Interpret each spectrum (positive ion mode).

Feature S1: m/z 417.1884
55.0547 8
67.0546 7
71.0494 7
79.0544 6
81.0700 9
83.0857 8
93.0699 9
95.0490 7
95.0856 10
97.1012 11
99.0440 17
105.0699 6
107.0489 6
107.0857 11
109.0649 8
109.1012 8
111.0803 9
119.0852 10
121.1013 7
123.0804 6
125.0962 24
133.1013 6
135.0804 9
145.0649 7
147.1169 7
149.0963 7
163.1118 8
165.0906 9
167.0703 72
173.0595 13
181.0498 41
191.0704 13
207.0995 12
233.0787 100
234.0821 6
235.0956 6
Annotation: By mass alone: 163.1118 C11H15O+, 149.0963 C10H13O+, 147.1169 C11H15+, 135.0804 C9H11O+, 119.0852 C9H11+, 111.0803 C7H11O+, 109.1012 C8H13+, 109.0649 C7H9O+, 107.0857 C8H11+, 107.0489 C7H7O+, 105.0699 C8H9+, 99.0440 C5H7O2+, 97.1012 C7H13+, 95.0856 C7H11+, 95.0490 C6H7O+, 93.0699 C7H9+, 83.0857 C6H11+, 81.0700 C6H9+, 79.0544 C6H7+, 71.0494 C4H7O+, 67.0546 C5H7+, 55.0547 C4H7+. Tentative formulas, best first: C21H30NaO7+ (100% of fragment height). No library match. Retention time: 280 s.

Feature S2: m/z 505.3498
59.0496 40 C3H7O+
71.0495 53 C4H7O+
81.0701 63 C6H9+
83.0494 36 C5H7O+
85.0649 36 C5H9O+
93.0698 60 C7H9+
95.0493 51 C6H7O+
95.0857 57 C7H11+
99.0804 39 C6H11O+
105.0700 36 C8H9+
107.0855 93 C8H11+
109.0648 55 C7H9O+
109.1012 95 C8H13+
111.0806 45 C7H11O+
119.0855 59 C9H11+
121.0648 45 C8H9O+
121.1012 53
123.0421 37
123.0804 47
125.0961 100
127.1119 89 C8H15O+
133.1013 53
135.0805 40 C9H11O+
135.1170 45 C10H15+
137.0599 39 C8H9O2+
137.0962 43 C9H13O+
143.1066 38 C8H15O2+
145.1012 46 C11H13+
147.1169 44 C11H15+
149.0963 70 C10H13O+
153.0910 38 C9H13O2+
155.1067 42 C9H15O2+
161.0961 39 C11H13O+
163.0740 38
163.1122 69 C11H15O+
193.1588 42 C13H21O+
Annotation: Ion formula probably C30H49O6+. This scan alone may not settle the call. Estimated probability 0.68. Retention time: 280 s.

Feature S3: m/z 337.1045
55.0546 3 C4H7+
69.0338 5 C4H5O+
71.0495 3 C4H7O+
71.0858 3 C5H11+
81.0703 5 C6H9+
93.0700 5 C7H9+
95.0493 3 C6H7O+
95.0854 5 C7H11+
97.0649 3 C6H9O+
99.0441 3 C5H7O2+
99.0806 3 C6H11O+
105.0698 3 C8H9+
107.0856 6 C8H11+
109.0648 5 C7H9O+
109.1014 3 C8H13+
111.0805 3 C7H11O+
119.0857 3 C9H11+
121.0648 3 C8H9O+
121.1010 3
123.0803 4
125.0598 3 C7H9O2+
125.0961 12
127.1116 3
133.1012 3
139.0755 3 C8H11O2+
145.1015 3 C11H13+
149.0963 4 C10H13O+
151.1116 4 C10H15O+
153.0910 4 C9H13O2+
155.1069 3
163.1121 3 C11H15O+
167.1069 13 C10H15O2+
183.1385 3
307.0939 8 C17H16NaO4+ (CH2O lost)
319.1905 6
337.1050 100 C18H18NaO5+ precursor
Annotation: Ion formula probably C18H18NaO5+. This scan alone may not settle the call. Estimated probability 0.79. Retention time: 281 s.

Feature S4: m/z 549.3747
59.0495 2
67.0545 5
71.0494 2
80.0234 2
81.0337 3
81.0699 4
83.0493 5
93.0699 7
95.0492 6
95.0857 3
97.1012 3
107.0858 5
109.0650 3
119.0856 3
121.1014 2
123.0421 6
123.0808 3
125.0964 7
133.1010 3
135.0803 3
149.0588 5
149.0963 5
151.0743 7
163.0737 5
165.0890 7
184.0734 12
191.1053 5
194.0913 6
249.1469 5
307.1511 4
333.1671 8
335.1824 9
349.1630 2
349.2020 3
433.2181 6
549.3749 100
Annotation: By mass alone: 149.0963 C10H13O+, 135.0803 C9H11O+, 119.0856 C9H11+, 109.0650 C7H9O+, 107.0858 C8H11+, 97.1012 C7H13+, 95.0857 C7H11+, 95.0492 C6H7O+, 93.0699 C7H9+, 83.0493 C5H7O+, 81.0699 C6H9+, 81.0337 C5H5O+, 71.0494 C4H7O+, 67.0545 C5H7+, 59.0495 C3H7O+. Formula: undetermined. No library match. Retention time: 282 s.

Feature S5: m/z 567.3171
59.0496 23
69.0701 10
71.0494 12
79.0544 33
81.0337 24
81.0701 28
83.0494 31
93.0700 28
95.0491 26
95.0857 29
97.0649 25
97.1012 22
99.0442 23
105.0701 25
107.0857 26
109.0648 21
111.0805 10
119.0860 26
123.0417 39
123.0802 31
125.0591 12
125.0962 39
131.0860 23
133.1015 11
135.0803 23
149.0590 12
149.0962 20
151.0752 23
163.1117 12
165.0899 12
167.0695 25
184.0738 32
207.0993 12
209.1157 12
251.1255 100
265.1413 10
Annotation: By mass alone: 163.1117 C11H15O+, 149.0962 C10H13O+, 135.0803 C9H11O+, 131.0860 C10H11+, 119.0860 C9H11+, 111.0805 C7H11O+, 109.0648 C7H9O+, 107.0857 C8H11+, 105.0701 C8H9+, 99.0442 C5H7O2+, 97.1012 C7H13+, 97.0649 C6H9O+, 95.0857 C7H11+, 95.0491 C6H7O+, 93.0700 C7H9+, 83.0494 C5H7O+, 81.0701 C6H9+, 81.0337 C5H5O+, 79.0544 C6H7+, 71.0494 C4H7O+, 69.0701 C5H9+, 59.0496 C3H7O+. Formula: undetermined. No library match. Retention time: 282 s.

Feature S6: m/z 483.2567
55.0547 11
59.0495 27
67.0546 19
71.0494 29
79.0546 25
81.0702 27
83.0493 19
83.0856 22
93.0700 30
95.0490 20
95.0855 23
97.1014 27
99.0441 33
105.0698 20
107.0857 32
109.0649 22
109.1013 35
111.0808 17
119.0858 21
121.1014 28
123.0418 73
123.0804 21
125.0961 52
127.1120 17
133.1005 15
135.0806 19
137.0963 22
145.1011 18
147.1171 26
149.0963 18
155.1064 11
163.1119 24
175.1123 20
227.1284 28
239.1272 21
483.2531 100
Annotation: By mass alone: 163.1119 C11H15O+, 149.0963 C10H13O+, 147.1171 C11H15+, 145.1011 C11H13+, 137.0963 C9H13O+, 135.0806 C9H11O+, 127.1120 C8H15O+, 119.0858 C9H11+, 111.0808 C7H11O+, 109.1013 C8H13+, 109.0649 C7H9O+, 107.0857 C8H11+, 105.0698 C8H9+, 99.0441 C5H7O2+, 97.1014 C7H13+, 95.0855 C7H11+, 95.0490 C6H7O+, 93.0700 C7H9+, 83.0856 C6H11+, 83.0493 C5H7O+, 81.0702 C6H9+, 79.0546 C6H7+, 71.0494 C4H7O+, 67.0546 C5H7+, 59.0495 C3H7O+, 55.0547 C4H7+. Tentative formulas, best first: C23H40NaO9+ (100% of fragment height). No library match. Retention time: 282 s.

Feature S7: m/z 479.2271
59.0496 8 C3H7O+
71.0495 6 C4H7O+
81.0701 6 C6H9+
93.0698 12 C7H9+
95.0491 8 C6H7O+
95.0855 10 C7H11+
97.0647 6 C6H9O+
97.1011 9 C7H13+
99.0443 12 C5H7O2+
105.0700 6 C8H9+
107.0856 12 C8H11+
109.0648 10 C7H9O+
109.1013 9 C8H13+
111.0806 7 C7H11O+
119.0857 7 C9H11+
121.1011 9
123.0803 10
125.0962 21
127.0754 7 C7H11O2+
127.1120 9 C8H15O+
131.0858 6 C10H11+
133.1012 8
135.0805 8 C9H11O+
137.0964 6 C9H13O+
145.1013 6 C11H13+
149.0961 8 C10H13O+
153.0909 6 C9H13O2+
163.1114 9 C11H15O+
165.0908 7 C10H13O2+
183.1017 7 C10H15O3+
189.1119 7 C9H17O4+
235.0941 60 C11H16NaO4+
249.1090 10 C12H18NaO4+
291.1205 20 C14H20NaO5+
305.1361 11 C15H22NaO5+
479.2259 100 C23H36NaO9+ precursor
Annotation: Ion C23H36NaO9+, likely [M+Na]+ of C23H36O9; structure open. Estimated probability 0.86. Retention time: 282 s.

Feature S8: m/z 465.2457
67.0547 10 C5H7+
69.0338 16 C4H5O+
71.0495 22 C4H7O+
83.0493 17 C5H7O+
85.0652 17 C5H9O+
93.0701 27 C7H9+
95.0492 24 C6H7O+
95.0856 24 C7H11+
99.0442 29 C5H7O2+
99.0805 19 C6H11O+
105.0701 14 C8H9+
107.0856 33 C8H11+
109.0648 16 C7H9O+
109.1013 22 C8H13+
111.0804 21 C7H11O+
119.0857 18 C9H11+
121.1013 18
123.0419 62 C5H8NaO2+
123.0806 16
125.0963 43
127.1117 25 C8H15O+
133.1013 24
135.0803 15 C9H11O+
137.0961 16 C9H13O+
147.1172 17 C11H15+
149.0963 19 C10H13O+
153.0907 16 C9H13O2+
163.0734 26 C8H12NaO2+
163.1118 20 C11H15O+
165.0898 27
193.1214 15
209.1155 18 C10H18NaO3+
249.1465 9 C13H22NaO3+
251.1262 9 C12H20NaO4+
349.2000 16
465.2442 100 C23H38NaO8+ precursor
Annotation: Ion C23H38NaO8+, likely [M+Na]+ of C23H38O8; structure open. This scan alone may not settle the call. Estimated probability 0.73. Retention time: 284 s.

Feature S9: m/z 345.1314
55.0547 4 C4H7+
67.0545 3 C5H7+
69.0702 4 C5H9+
71.0495 3 C4H7O+
81.0701 6 C6H9+
83.0493 3 C5H7O+
83.0857 5 C6H11+
93.0700 6 C7H9+
95.0856 7 C7H11+
99.0443 4 C5H7O2+
105.0701 5 C8H9+
107.0855 7 C8H11+
109.0648 4 C7H9O+
109.1011 6 C8H13+
119.0854 5 C9H11+
121.0650 3 C8H9O+
121.1012 7
123.0803 5
123.1168 3 C9H15+
125.0962 3
131.0857 3 C10H11+
133.1012 7
135.0806 3 C9H11O+
135.1164 5 C10H15+
145.1015 4 C11H13+
147.1170 5 C11H15+
149.0964 4 C10H13O+
159.1171 3 C12H15+
161.1326 5 C12H17+
175.0755 3 C11H11O2+
175.1120 7 C12H15O+
201.1638 4
217.1952 4
313.1071 3
327.2314 3
345.1314 100 C17H22NaO6+ precursor
Annotation: Ion formula probably C17H22NaO6+. Another ion of the same compound would help confirm this. Estimated probability 0.67. Retention time: 284 s.

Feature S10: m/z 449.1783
71.0495 2 C4H7O+
79.0544 2 C6H7+
81.0702 4 C6H9+
93.0699 3 C7H9+
95.0493 3 C6H7O+
95.0856 4 C7H11+
99.0438 4 C5H7O2+
107.0856 4 C8H11+
109.0649 2 C7H9O+
109.1013 3 C8H13+
111.0805 2 C7H11O+
119.0854 2 C9H11+
121.1011 2
123.0807 3
125.0961 3
127.1118 2 C8H15O+
131.0855 2 C10H11+
133.1008 2
135.0801 2 C9H11O+
145.1013 2 C11H13+
149.0964 4 C10H13O+
151.0748 3 C9H11O2+
151.1119 2 C10H15O+
159.1172 2 C12H15+
163.1117 3 C11H15O+
165.0906 3 C10H13O2+
191.1050 4 C10H16NaO2+
193.1202 7 C10H18NaO2+
207.0996 2 C10H16NaO3+
249.1110 3
290.2116 10
291.2160 3
307.1509 3 C15H24NaO5+
333.0950 4 C15H18NaO7+
349.2010 2
449.1785 100 C21H30NaO9+ precursor
Annotation: Ion formula probably C21H30NaO9+. This scan alone may not settle the call. Estimated probability 0.81. Retention time: 284 s.

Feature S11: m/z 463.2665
55.0546 9 C4H7+
59.0494 10 C3H7O+
71.0494 16 C4H7O+
81.0700 14 C6H9+
83.0491 10 C5H7O+
85.0648 8 C5H9O+
93.0701 13 C7H9+
95.0491 10 C6H7O+
95.0858 14 C7H11+
99.0441 22 C5H7O2+
99.0804 7 C6H11O+
105.0698 8 C8H9+
107.0852 14 C8H11+
109.0648 14 C7H9O+
109.1012 13 C8H13+
111.0803 8 C7H11O+
119.0855 12 C9H11+
121.1011 9
123.0419 7 C5H8NaO2+
123.0807 12
125.0961 33
127.1117 14 C8H15O+
133.1013 14
135.0798 8 C9H11O+
141.0906 9 C8H13O2+
145.1009 8 C11H13+
147.1163 9 C11H15+
149.0957 9 C10H13O+
151.1115 10 C10H15O+
155.1064 10 C9H15O2+
163.1114 11 C11H15O+
165.0903 8 C10H13O2+
165.1269 7 C11H17O+
167.1064 9 C10H15O2+
347.1823 11 C18H28NaO5+
463.2659 100 C24H40NaO7+ precursor
Annotation: Ion formula probably C24H40NaO7+. Another ion of the same compound would help confirm this. Estimated probability 0.86. Retention time: 285 s.

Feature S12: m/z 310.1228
71.0130 15
82.9893 4 H4O3P+
100.0215 53 C4H6NS+
116.0164 42 C4H6NOS+
118.0320 47 C4H8NOS+
166.9562 100 C3H4O4PS+
223.0189 4 C7H12O4PS+ (C5H13N lost)
Annotation: Ion C12H25NO4PS+, likely [M+H]+ of C12H24NO4PS; structure open. Estimated probability 0.82. Retention time: 285 s.

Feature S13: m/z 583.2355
55.0546 7 C4H7+
67.0546 13 C5H7+
71.0492 8 C4H7O+
79.0545 15 C6H7+
81.0335 8 C5H5O+
81.0701 14 C6H9+
83.0492 11 C5H7O+
91.0543 17 C7H7+
93.0700 13 C7H9+
95.0492 54 C6H7O+
105.0698 12 C8H9+
107.0854 9 C8H11+
109.0646 9 C7H9O+
117.0699 34 C9H9+
119.0859 10 C9H11+
121.0650 14 C8H9O+
125.0959 11
128.0619 12 C10H8+•
129.0700 11 C10H9+
131.0856 19 C10H11+
141.0697 8 C11H9+
143.0856 100 C11H11+
145.1011 7 C11H13+
147.0804 11 C10H11O+
155.0857 16 C12H11+
157.1012 14 C12H13+
159.1168 23 C12H15+
183.1168 17 C14H15+
201.1274 48 C14H17O+
223.1094 9 C14H16NaO+
283.1291 13
343.1508 19 C18H24NaO5+
403.1731 28 C20H28NaO7+
463.1935 36 C22H32NaO9+
523.2147 55 C24H36NaO11+ (C2H4O2 lost)
583.2356 70 C26H40NaO13+ precursor
Annotation: Ion formula probably C26H40NaO13+. Estimated probability 0.74. Retention time: 285 s.

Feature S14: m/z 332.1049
140.0141 85
177.0288 100 C4H11NaO4P+
332.1054 52 C12H24NNaO4PS+ precursor
Annotation: Ion formula probably C12H24NNaO4PS+. Estimated probability 0.52. Retention time: 285 s.

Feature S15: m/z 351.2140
55.0183 3 C3H3O+
67.0546 2 C5H7+
81.0699 5 C6H9+
85.0649 3 C5H9O+
93.0699 5 C7H9+
95.0493 3 C6H7O+
95.0853 4 C7H11+
97.0649 2 C6H9O+
99.0440 5 C5H7O2+
99.0804 3 C6H11O+
105.0335 22 C7H5O+
105.0701 2 C8H9+
107.0856 6 C8H11+
109.0648 3 C7H9O+
109.1014 4 C8H13+
111.0804 3 C7H11O+
113.0597 18 C6H9O2+
119.0854 2 C9H11+
121.1012 3
123.0423 3 C5H8NaO2+
123.0801 3
125.0960 5
133.1012 3
137.0963 3 C9H13O+
141.0540 4 C7H9O3+
149.0597 47 C9H9O2+
149.0963 3 C10H13O+
151.0738 2 C7H12NaO2+
151.1121 2 C10H15O+
163.1116 2 C11H15O+
165.0909 3 C10H13O2+
181.1224 3 C11H17O2+
193.0859 3 C11H13O3+
209.1148 4 C10H18NaO3+
333.2051 5 C18H30NaO4+ (H2O lost)
351.2146 100 C18H32NaO5+ precursor
Annotation: Ion formula probably C18H32NaO5+. Another ion of the same compound would help confirm this. Estimated probability 0.67. Retention time: 286 s.

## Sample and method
Acquired on: Q Exactive
This injection: run type: blank; method: C18 RP-UHPLC Q Exactive positive
Project: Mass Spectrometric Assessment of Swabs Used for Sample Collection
